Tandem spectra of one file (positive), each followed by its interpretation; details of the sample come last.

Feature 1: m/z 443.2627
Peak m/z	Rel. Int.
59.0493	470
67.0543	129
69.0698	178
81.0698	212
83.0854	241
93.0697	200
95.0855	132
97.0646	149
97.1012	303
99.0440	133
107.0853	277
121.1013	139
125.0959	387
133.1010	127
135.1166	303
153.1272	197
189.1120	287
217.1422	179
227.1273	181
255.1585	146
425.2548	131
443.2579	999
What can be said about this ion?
By mass alone: 153.1272 C10H17O+, 135.1166 C10H15+, 133.1010 C10H13+, 125.0959 C8H13O+, 121.1013 C9H13+, 107.0853 C8H11+, 99.0440 C5H7O2+, 97.1012 C7H13+, 97.0646 C6H9O+, 95.0855 C7H11+, 93.0697 C7H9+, 83.0854 C6H11+, 81.0698 C6H9+, 69.0698 C5H9+, 67.0543 C5H7+, 59.0493 C3H7O+. Elutes at 5.3 min.

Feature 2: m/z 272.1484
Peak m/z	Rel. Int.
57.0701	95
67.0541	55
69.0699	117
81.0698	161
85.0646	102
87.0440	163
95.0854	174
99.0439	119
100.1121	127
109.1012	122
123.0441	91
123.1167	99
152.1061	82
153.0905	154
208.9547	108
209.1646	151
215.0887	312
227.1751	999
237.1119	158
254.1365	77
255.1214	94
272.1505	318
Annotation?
Ion formula C13H22NO5+; adduct and structure open. This scan alone may not settle the call. Elutes at 1.0 min.

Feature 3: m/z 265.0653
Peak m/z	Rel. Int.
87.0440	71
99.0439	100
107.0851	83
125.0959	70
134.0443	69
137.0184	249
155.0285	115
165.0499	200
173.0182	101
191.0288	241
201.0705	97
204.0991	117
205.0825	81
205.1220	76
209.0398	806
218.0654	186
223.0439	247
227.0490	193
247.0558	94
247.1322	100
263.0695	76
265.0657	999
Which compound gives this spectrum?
Mass differences fit H2O to 247.0558. By mass alone: 107.0851 C8H11+, 99.0439 C5H7O2+, 87.0440 C4H7O2+. Elutes at 0.8 min.

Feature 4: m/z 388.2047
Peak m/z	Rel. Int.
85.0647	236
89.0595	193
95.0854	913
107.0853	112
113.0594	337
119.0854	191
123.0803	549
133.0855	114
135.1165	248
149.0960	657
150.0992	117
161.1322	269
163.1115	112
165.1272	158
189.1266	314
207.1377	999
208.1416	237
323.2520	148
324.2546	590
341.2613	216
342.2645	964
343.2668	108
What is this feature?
By mass alone: 165.1272 C11H17O+, 163.1115 C11H15O+, 161.1322 C12H17+, 149.0960 C10H13O+, 135.1165 C10H15+, 133.0855 C6H13O3+, 123.0803 C8H11O+, 119.0854 C9H11+, 113.0594 C6H9O2+, 107.0853 C8H11+, 95.0854 C7H11+, 89.0595 C4H9O2+, 85.0647 C5H9O+. Often a marker: 89.0595 (polyethylene glycol unit); isomers are possible. Elutes at 2.6 min.

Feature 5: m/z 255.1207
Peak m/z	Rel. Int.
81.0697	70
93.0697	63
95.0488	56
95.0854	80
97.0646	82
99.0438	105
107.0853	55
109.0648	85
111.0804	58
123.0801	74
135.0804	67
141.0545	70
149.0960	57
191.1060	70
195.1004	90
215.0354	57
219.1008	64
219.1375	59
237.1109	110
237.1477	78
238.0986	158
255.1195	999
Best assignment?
Ion formula probably C11H20NaO5+. This ion alone may not settle the call. Elutes at 3.0 min.
Peaks: m/z 255.1195 C11H20NaO5+ (precursor) | m/z 195.1004 C11H15O3+ loss of H5NaO2 | m/z 149.0960 C10H13O+ loss of CH7NaO4 | m/z 141.0545 C7H9O3+ loss of C4H11NaO2 | m/z 135.0804 C9H11O+ loss of C2H9NaO4 | m/z 123.0801 C8H11O+ loss of C3H9NaO4 | m/z 111.0804 C7H11O+ loss of C4H9NaO4 | m/z 109.0648 C7H9O+ loss of C4H11NaO4 | m/z 107.0853 C8H11+ loss of C3H9NaO5 | m/z 99.0438 C5H7O2+ loss of C6H13NaO3 | m/z 97.0646 C6H9O+ loss of C5H11NaO4 | m/z 95.0854 C7H11+ loss of C4H9NaO5 | m/z 95.0488 C6H7O+ loss of C5H13NaO4 | m/z 93.0697 C7H9+ loss of C4H11NaO5 | m/z 81.0697 C6H9+ loss of C5H11NaO5

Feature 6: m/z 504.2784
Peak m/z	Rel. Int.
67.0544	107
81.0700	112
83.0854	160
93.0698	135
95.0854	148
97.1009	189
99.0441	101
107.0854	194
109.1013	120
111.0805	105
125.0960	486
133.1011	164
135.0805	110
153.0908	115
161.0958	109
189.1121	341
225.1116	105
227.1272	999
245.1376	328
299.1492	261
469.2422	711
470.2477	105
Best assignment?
Ion C24H42NO10+, likely [M+NH4]+ of C24H38O10; structure open. This scan alone may not settle the call. Elutes at 5.1 min.
Peaks: m/z 469.2422 C24H37O9+ loss of H2O + NH3 | m/z 299.1492 C15H23O6+ | m/z 245.1376 C12H21O5+ | m/z 227.1272 C12H19O4+ | m/z 225.1116 C12H17O4+ | m/z 189.1121 C9H17O4+ | m/z 161.0958 C11H13O+ | m/z 153.0908 C9H13O2+ | m/z 135.0805 C9H11O+ | m/z 133.1011 C10H13+ | m/z 125.0960 C8H13O+ | m/z 111.0805 C7H11O+ | m/z 109.1013 C8H13+ | m/z 107.0854 C8H11+ | m/z 99.0441 C5H7O2+ | m/z 97.1009 C7H13+ | m/z 95.0854 C7H11+ | m/z 93.0698 C7H9+ | m/z 83.0854 C6H11+ | m/z 81.0700 C6H9+ | m/z 67.0544 C5H7+

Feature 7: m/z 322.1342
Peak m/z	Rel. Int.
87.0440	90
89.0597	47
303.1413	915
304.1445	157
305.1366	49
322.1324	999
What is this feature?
By mass alone: 89.0597 C4H9O2+, 87.0440 C4H7O2+. Elutes at 1.6 min.

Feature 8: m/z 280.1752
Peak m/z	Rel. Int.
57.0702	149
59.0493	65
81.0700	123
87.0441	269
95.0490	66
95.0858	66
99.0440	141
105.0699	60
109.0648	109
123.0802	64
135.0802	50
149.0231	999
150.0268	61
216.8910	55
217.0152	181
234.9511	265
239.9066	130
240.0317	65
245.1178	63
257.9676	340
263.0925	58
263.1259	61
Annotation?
Ion formula probably C12H26NO6+. Elutes at 1.5 min.

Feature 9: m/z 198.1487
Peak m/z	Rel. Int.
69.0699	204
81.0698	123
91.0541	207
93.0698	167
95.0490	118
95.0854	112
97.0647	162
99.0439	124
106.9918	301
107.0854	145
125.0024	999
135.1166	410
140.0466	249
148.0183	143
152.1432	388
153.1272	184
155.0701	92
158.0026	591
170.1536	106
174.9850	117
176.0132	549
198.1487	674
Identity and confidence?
Ion formula probably C11H20NO2+. Elutes at 3.8 min.

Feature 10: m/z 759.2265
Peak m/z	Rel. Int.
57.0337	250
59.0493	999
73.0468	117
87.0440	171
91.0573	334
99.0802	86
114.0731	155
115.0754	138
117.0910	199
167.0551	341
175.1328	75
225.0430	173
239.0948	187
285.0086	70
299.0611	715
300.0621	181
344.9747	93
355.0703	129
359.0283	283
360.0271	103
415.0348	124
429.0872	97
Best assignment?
By mass alone: 117.0910 C6H13O2+, 115.0754 C6H11O2+, 99.0802 C6H11O+, 87.0440 C4H7O2+, 59.0493 C3H7O+, 57.0337 C3H5O+. Elutes at 11.1 min.

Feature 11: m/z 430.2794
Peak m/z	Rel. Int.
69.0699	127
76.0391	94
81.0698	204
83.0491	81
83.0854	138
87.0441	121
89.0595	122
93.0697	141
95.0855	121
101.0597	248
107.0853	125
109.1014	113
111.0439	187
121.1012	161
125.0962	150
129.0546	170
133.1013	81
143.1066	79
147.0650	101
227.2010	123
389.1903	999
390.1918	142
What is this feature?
Ion formula C22H40NO7+; adduct and structure open. Class: Carboxylic acids and derivatives. Elutes at 5.7 min.
Peaks: m/z 227.2010 C14H27O2+ | m/z 147.0650 C6H11O4+ | m/z 143.1066 C8H15O2+ | m/z 133.1013 C10H13+ | m/z 129.0546 C6H9O3+ | m/z 125.0962 C8H13O+ | m/z 121.1012 C9H13+ | m/z 111.0439 C6H7O2+ | m/z 109.1014 C8H13+ | m/z 107.0853 C8H11+ | m/z 101.0597 C5H9O2+ | m/z 95.0855 C7H11+ | m/z 93.0697 C7H9+ | m/z 89.0595 C4H9O2+ | m/z 87.0441 C4H7O2+ | m/z 83.0854 C6H11+ | m/z 83.0491 C5H7O+ | m/z 81.0698 C6H9+ | m/z 76.0391 C2H6NO2+ | m/z 69.0699 C5H9+

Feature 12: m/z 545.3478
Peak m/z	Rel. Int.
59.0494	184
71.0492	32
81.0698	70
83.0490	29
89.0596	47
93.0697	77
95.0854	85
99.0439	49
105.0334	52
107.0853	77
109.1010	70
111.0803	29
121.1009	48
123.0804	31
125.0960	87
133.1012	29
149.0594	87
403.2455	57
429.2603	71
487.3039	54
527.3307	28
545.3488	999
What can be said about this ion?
By mass alone: 133.1012 C10H13+, 125.0960 C8H13O+, 123.0804 C8H11O+, 121.1009 C9H13+, 111.0803 C7H11O+, 109.1010 C8H13+, 107.0853 C8H11+, 99.0439 C5H7O2+, 95.0854 C7H11+, 93.0697 C7H9+, 89.0596 C4H9O2+, 83.0490 C5H7O+, 81.0698 C6H9+, 71.0492 C4H7O+, 59.0494 C3H7O+. Often a marker: 89.0596 (polyethylene glycol unit); isomers are possible. Formula candidates: C32H49O7+ (90% of fragment height). Elutes at 6.0 min.

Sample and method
Instrument: Q Exactive
Preparation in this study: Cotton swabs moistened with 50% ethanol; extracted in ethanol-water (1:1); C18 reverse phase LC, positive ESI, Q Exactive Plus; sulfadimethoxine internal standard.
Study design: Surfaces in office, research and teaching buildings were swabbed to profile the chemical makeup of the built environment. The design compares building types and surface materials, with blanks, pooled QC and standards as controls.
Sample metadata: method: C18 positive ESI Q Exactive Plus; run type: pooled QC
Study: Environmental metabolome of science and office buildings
